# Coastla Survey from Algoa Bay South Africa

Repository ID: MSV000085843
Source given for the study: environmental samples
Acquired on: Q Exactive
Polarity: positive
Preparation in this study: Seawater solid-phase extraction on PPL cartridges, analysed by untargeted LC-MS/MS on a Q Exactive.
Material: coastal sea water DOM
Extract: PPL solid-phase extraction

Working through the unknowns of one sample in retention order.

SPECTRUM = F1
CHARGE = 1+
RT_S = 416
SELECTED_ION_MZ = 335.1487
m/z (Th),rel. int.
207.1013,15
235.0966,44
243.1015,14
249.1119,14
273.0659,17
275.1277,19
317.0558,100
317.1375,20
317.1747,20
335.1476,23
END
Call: Tentative composition C18H23O6+.

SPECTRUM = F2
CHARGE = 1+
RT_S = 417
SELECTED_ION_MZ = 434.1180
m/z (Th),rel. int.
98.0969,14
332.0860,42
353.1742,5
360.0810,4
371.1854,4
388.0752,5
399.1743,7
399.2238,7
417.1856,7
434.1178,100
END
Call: Small ions: 98.0969 C6H12N+.

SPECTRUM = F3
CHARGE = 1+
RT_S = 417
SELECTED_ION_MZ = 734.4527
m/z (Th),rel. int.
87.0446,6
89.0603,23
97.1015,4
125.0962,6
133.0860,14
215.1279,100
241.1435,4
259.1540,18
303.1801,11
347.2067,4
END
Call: C33H68NO16+; most likely C33H64O16 as [M+NH4]+. No structure assigned.
Annotated peaks: m/z 87.0446 C4H7O2+; m/z 89.0603 C4H9O2+; m/z 97.1015 C7H13+; m/z 125.0962 C8H13O+; m/z 215.1279 C11H19O4+; m/z 259.1540 C13H23O5+; m/z 303.1801 C15H27O6+
